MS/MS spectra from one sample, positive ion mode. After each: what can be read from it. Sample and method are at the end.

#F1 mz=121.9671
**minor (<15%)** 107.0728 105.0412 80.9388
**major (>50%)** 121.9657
Likely inorganic or metal-containing ion. This scan alone may not settle the call. tR 9.6 min.

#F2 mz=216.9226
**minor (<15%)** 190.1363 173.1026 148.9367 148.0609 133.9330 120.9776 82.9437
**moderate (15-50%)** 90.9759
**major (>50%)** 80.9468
Likely salt cluster ion: C2H2O4ClNa4+. tR 9.7 min.

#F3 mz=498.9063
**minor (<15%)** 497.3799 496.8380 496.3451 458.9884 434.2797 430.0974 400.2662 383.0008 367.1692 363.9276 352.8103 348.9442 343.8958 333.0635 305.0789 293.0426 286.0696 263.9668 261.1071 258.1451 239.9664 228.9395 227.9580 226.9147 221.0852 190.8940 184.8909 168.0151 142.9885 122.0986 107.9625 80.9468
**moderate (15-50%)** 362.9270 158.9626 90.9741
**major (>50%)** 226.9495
Likely inorganic or metal-containing ion. This scan alone may not settle the call. tR 9.7 min.

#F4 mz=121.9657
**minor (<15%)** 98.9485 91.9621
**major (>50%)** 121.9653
Likely inorganic or metal-containing ion. tR 9.7 min.

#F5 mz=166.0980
**minor (<15%)** 147.9560 126.0771 125.0819 123.9738 123.0866 121.0751 [C7H9N2+ loss of CH3NO] 108.0571 83.0598 [C4H7N2+ loss of C4H5NO]
**moderate (15-50%)** 148.0856
**major (>50%)** 166.0974 [C8H12N3O+ precursor] 124.0866 [C6H10N3+ loss of C2H2O]
Tentative composition C8H12N3O+. This scan alone may not settle the call. tR 9.7 min.

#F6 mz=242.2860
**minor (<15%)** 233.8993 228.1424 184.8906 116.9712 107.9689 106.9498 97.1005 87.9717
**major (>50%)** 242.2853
Ion formula C16H36N+; adduct and structure open. This scan alone may not settle the call. tR 9.7 min.

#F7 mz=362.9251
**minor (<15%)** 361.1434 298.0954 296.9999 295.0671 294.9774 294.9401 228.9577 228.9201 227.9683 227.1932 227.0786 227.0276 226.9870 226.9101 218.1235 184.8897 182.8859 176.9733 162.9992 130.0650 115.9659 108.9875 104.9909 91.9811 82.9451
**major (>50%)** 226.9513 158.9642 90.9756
Likely inorganic or metal-containing ion. tR 9.8 min.

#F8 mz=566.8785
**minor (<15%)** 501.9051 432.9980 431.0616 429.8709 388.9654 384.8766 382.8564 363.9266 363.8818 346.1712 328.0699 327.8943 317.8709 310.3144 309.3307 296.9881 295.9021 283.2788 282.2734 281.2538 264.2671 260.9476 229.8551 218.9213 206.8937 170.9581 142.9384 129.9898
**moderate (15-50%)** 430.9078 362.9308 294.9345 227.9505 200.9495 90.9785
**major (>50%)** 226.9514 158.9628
Likely inorganic or metal-containing ion. This scan alone may not settle the call. tR 9.8 min.

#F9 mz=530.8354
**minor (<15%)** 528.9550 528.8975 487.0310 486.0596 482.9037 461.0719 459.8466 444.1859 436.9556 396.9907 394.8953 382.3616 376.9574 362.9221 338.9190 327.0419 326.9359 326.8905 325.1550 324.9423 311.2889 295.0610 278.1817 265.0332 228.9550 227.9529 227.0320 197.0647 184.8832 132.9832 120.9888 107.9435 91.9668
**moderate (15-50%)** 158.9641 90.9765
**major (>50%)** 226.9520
Likely inorganic or metal-containing ion. tR 9.8 min.

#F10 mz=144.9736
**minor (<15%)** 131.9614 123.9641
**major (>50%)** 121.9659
Likely inorganic or metal-containing ion. tR 9.8 min.

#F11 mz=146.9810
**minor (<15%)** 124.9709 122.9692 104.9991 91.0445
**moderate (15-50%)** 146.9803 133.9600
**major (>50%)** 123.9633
Likely inorganic or metal-containing ion. tR 9.8 min.

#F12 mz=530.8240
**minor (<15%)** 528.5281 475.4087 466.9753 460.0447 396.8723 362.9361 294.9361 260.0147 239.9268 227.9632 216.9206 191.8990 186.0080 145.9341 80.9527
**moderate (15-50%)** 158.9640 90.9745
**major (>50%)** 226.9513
Likely inorganic or metal-containing ion. tR 9.9 min.

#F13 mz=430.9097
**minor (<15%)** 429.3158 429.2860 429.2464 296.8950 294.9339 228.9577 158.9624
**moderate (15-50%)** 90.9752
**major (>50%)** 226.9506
Likely inorganic or metal-containing ion. tR 9.9 min.

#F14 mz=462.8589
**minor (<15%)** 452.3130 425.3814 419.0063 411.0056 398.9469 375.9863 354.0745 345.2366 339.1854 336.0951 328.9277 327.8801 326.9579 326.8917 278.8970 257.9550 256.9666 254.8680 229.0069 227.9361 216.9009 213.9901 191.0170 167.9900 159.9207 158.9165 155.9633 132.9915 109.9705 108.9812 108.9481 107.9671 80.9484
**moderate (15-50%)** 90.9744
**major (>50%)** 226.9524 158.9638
Likely inorganic or metal-containing ion. This scan alone may not settle the call. tR 9.9 min.

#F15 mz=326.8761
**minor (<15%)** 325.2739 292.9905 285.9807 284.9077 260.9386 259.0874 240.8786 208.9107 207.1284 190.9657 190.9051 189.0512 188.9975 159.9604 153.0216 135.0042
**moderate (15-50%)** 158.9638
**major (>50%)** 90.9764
Likely inorganic or metal-containing ion. tR 9.9 min.

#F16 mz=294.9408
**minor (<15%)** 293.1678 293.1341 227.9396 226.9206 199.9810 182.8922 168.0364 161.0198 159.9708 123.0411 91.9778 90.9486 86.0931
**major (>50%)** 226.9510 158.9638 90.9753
Likely salt cluster ion: C4O4F6Na3+. tR 9.9 min.

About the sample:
Source: Homo sapiens
Instrument: impact
Sample: extract: ethanol-water (9:1); material: feces; clinical group: healthy; time: day 0; method: C18 reverse phase, ESI positive, Maxis Impact HD
Dataset: Malawi Legume Study
Keywords: Stool, metabolomics
